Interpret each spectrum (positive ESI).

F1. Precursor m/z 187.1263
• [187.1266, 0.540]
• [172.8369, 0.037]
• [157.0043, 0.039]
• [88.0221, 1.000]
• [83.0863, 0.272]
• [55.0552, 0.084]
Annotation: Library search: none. No formula scored well. RT = 0.1 min

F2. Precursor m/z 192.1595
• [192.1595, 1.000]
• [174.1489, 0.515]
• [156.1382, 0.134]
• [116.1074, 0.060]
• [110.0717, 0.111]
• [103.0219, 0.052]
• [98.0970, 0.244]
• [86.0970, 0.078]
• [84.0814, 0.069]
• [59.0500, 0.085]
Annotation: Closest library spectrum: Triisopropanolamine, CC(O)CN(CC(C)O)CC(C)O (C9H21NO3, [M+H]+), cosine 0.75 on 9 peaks; too weak to name it. No formula scored well. RT = 0.3 min

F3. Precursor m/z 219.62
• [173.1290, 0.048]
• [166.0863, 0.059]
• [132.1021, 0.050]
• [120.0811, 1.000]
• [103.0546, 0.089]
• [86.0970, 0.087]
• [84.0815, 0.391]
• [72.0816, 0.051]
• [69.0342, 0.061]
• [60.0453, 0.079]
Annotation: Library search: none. No formula scored well. RT = 0.5 min

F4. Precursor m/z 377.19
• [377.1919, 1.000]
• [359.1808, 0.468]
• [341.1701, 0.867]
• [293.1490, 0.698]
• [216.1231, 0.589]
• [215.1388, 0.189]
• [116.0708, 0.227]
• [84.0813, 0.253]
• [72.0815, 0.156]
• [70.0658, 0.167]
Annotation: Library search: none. No formula scored well. RT = 0.8 min

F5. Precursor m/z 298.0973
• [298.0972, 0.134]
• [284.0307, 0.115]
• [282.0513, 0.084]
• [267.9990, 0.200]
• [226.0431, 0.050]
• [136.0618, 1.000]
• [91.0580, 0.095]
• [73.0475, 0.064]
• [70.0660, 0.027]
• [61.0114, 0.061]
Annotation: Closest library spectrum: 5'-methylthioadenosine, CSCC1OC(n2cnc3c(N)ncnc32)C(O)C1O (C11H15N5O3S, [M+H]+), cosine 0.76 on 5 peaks; too weak to name it. No formula scored well. RT = 1.5 min

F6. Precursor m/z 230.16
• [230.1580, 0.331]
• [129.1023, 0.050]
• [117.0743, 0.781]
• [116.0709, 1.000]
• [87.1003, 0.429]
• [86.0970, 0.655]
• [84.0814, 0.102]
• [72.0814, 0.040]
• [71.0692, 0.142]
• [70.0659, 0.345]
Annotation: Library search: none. No formula scored well. RT = 1.5 min

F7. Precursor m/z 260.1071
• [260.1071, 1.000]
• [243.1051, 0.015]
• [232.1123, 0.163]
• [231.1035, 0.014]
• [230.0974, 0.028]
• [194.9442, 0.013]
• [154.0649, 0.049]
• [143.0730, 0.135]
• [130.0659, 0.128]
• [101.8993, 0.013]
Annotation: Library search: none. No formula scored well. RT = 2.8 min

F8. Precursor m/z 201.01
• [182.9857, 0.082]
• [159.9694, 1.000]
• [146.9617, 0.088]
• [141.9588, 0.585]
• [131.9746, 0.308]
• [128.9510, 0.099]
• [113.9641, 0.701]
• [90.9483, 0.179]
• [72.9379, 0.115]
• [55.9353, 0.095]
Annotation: Reads as inorganic or metal-containing ion. RT = 4.1 min

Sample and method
Instrument: Q Exactive Plus
Preparation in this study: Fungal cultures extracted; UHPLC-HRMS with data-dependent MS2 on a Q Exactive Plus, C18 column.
Method: UHPLC-HRMS ddMS2 C18 Q Exactive Plus
Run type: medium control
Study: environmental fungi dataset 01
Repository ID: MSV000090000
